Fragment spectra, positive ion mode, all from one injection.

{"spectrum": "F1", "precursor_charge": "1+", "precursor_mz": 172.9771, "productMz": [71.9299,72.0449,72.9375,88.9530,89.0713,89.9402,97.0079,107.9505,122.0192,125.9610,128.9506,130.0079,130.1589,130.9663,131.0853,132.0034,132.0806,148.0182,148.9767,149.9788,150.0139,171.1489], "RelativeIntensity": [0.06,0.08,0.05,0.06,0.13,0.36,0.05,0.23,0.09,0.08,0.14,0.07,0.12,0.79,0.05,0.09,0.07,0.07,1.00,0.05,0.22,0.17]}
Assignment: Reads as inorganic or metal-containing ion. It comes off at 45.5 min.

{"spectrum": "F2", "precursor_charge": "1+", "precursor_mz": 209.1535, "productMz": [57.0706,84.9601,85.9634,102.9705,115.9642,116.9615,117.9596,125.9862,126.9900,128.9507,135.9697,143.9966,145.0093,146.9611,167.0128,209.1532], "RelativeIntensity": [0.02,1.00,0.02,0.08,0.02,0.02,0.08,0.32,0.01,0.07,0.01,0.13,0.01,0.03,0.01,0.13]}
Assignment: Ion formula probably C13H21O2+. This spectrum alone may not be enough to confirm it. Some main peaks are unassigned, so the spectrum may be mixed. It comes off at 45.5 min.

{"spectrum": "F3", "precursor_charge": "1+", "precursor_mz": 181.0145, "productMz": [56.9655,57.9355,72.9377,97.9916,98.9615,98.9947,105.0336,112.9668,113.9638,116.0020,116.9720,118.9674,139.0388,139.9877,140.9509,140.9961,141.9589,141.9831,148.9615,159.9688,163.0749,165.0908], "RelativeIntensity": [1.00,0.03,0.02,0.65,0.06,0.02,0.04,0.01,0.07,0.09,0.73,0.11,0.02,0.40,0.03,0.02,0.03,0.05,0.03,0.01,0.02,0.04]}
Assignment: Reads as inorganic or metal-containing ion. It comes off at 45.5 min.

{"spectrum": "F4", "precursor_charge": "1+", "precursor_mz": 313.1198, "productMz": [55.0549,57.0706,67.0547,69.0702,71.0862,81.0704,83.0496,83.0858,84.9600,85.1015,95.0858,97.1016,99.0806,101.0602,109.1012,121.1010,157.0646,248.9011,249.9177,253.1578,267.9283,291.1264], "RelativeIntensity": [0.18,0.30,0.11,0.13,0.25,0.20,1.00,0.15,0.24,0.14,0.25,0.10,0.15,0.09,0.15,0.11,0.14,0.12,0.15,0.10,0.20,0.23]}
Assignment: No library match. Formula: undetermined. By mass alone: 157.0646 C11H9O+, 121.1010 C9H13+, 109.1012 C8H13+, 101.0602 C5H9O2+, 99.0806 C6H11O+, 97.1016 C7H13+, 95.0858 C7H11+, 85.1015 C6H13+, 83.0858 C6H11+, 83.0496 C5H7O+, 81.0704 C6H9+, 69.0702 C5H9+, 67.0547 C5H7+. It comes off at 45.5 min.

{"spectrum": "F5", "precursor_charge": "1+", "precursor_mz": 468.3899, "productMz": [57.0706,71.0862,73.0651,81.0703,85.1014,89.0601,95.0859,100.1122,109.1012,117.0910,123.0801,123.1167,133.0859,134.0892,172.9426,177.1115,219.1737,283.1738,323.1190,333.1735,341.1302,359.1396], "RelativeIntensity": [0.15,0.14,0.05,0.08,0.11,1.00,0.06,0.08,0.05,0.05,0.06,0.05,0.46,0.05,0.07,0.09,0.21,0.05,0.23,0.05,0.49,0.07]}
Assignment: Likely formula C24H50O7 ([M+NH4]+, ion C24H54NO7+). A better scan would help confirm this. It comes off at 45.5 min.
Peak formulas, by exact mass: 57.0706 = C4H9+; 71.0862 = C5H11+; 73.0651 = C4H9O+; 81.0703 = C6H9+; 85.1014 = C6H13+; 95.0859 = C7H11+; 109.1012 = C8H13+; 117.0910 = C6H13O2+; 123.0801 = C8H11O+; 123.1167 = C9H15+; 219.1737 = C15H23O+
Structure candidates for C24H50O7 [M+NH4]+, most likely first: Hexaethylene glycol monododecyl ether, CCCCCCCCCCCCOCCOCCOCCOCCOCCOCCO, p=0.37; something else, p=0.63

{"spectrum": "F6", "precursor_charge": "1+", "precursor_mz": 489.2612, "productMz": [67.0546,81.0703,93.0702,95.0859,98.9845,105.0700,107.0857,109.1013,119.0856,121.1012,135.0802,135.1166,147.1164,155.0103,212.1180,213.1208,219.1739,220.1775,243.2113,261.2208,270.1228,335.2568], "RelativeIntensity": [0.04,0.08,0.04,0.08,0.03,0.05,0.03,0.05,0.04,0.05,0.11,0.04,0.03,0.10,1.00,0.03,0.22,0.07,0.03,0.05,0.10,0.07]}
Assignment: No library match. Tentative formulas, best first: C29H38NaO5+ (89% of fragment height). By mass alone: 135.0802 C9H11O+, 121.1012 C9H13+, 109.1013 C8H13+, 95.0859 C7H11+, 81.0703 C6H9+. It comes off at 45.5 min.

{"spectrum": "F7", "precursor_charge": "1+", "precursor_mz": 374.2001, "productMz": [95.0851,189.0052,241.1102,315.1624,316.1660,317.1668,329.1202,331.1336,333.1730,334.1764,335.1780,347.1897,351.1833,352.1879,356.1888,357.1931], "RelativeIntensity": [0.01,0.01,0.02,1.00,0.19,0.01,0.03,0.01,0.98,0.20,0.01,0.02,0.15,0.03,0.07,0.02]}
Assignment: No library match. Tentative formulas, best first: C18H32NO5S+ (54% of fragment height). It comes off at 45.5 min.

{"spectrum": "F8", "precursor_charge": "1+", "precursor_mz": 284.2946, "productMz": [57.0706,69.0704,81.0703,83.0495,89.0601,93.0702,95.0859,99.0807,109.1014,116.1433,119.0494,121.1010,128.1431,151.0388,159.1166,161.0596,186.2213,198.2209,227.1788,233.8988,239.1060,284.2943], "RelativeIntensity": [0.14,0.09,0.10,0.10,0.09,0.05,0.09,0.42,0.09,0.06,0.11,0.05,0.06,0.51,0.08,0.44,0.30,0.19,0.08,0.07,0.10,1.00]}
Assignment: Likely formula C18H37NO ([M+H]+, ion C18H38NO+). It comes off at 45.5 min.
Peak formulas, by exact mass: 57.0706 = C4H9+; 69.0704 = C5H9+; 81.0703 = C6H9+; 83.0495 = C5H7O+; 93.0702 = C7H9+; 95.0859 = C7H11+; 99.0807 = C6H11O+; 109.1014 = C8H13+; 116.1433 = C7H18N+; 121.1010 = C9H13+; 128.1431 = C8H18N+; 186.2213 = C12H28N+ (C6H10O lost); 198.2209 = C13H28N+ (C5H10O lost); 284.2943 = C18H38NO+ (precursor)

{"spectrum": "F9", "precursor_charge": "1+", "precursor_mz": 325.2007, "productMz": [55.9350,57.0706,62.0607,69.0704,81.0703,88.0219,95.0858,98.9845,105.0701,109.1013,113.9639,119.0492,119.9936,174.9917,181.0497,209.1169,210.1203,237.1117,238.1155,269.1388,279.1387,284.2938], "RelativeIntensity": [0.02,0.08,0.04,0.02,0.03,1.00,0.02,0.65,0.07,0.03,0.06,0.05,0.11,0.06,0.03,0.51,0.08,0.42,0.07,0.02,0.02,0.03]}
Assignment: Ion formula probably C18H29O5+. This spectrum alone may not be enough to confirm it. Some main peaks are unassigned, so the spectrum may be mixed. It comes off at 45.5 min.

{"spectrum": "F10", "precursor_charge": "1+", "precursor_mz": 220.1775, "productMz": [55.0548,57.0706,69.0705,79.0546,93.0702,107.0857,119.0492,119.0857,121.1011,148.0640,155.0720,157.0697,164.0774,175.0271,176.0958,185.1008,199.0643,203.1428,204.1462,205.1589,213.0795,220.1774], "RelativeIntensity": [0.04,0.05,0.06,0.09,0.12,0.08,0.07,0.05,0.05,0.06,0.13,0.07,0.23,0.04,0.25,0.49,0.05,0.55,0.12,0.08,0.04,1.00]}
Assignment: Ion formula probably C15H23O+. What was isolated is the M+1 isotope of that ion. It comes off at 45.5 min.

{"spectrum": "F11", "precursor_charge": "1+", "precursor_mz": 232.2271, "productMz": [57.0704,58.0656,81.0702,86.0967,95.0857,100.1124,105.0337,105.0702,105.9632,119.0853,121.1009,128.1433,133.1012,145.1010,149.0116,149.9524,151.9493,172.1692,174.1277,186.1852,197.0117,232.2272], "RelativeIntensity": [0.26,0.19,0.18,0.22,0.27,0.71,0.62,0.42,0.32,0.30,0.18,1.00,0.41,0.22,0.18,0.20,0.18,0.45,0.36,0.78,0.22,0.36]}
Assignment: Ion formula probably C13H30NO2+. It comes off at 45.6 min.

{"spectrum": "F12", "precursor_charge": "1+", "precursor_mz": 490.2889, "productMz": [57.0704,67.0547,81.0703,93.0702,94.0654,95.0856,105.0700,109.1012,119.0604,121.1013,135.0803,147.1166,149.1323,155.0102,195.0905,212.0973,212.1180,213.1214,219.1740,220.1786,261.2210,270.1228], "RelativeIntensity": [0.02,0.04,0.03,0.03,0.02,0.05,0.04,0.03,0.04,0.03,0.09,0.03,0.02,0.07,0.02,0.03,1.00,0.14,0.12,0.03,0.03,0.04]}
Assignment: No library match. Tentative formulas, best first: C24H41N3NaO6+ (97% of fragment height). By mass alone: 135.0803 C9H11O+. It comes off at 45.6 min.

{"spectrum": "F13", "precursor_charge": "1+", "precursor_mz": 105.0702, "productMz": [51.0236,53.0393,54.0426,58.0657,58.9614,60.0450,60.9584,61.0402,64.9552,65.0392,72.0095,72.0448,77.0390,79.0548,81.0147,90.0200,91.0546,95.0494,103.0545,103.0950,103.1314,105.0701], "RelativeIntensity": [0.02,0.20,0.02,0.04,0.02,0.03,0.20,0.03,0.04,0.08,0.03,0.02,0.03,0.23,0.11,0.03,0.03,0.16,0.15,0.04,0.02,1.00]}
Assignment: Composition C8H9+; not identified further. Possibly formed in the source. It comes off at 45.6 min.

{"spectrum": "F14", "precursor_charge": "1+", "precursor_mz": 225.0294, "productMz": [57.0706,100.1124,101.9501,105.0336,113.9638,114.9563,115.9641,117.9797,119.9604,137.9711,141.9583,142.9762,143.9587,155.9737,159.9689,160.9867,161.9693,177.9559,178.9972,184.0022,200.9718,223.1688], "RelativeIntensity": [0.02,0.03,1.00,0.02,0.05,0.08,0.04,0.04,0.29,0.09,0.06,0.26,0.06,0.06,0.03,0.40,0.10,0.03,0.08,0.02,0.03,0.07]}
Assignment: Reads as inorganic or metal-containing ion. It comes off at 45.6 min.

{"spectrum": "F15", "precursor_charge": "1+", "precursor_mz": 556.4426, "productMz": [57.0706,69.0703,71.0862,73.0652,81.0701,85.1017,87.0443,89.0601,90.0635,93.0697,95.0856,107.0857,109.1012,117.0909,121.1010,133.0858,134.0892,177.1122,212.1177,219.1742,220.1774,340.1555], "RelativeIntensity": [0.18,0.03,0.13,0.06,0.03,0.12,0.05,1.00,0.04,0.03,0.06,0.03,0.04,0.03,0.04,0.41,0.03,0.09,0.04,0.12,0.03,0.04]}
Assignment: Tentatively Octaethylene glycol monododecyl ether, CCCCCCCCCCCCOCCOCCOCCOCCOCCOCCOCCOCCO or a related isomer (C28H58O9, [M+NH4]+). Likely class: Organooxygen compounds. It comes off at 45.6 min.
Peak formulas, by exact mass: 57.0706 = C4H9+; 71.0862 = C5H11+; 73.0652 = C4H9O+; 85.1017 = C6H13+; 87.0443 = C4H7O2+; 89.0601 = C4H9O2+; 95.0856 = C7H11+; 133.0858 = C6H13O3+; 177.1122 = C8H17O4+; 219.1742 = C15H23O+
Structure candidates for C28H58O9 [M+NH4]+, most likely first: Octaethylene glycol monododecyl ether, CCCCCCCCCCCCOCCOCCOCCOCCOCCOCCOCCOCCO, p=0.42; something else, p=0.58

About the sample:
Species: Nelumbo nucifera
Acquired on: Q Exactive
Study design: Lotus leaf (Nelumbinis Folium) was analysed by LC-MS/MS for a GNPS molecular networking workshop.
Material: leaf
Method: Q Exactive
Study: Workshop molecular network
Keywords: Lotus leaf (Nelumbinis Folium), GNPS
MassIVE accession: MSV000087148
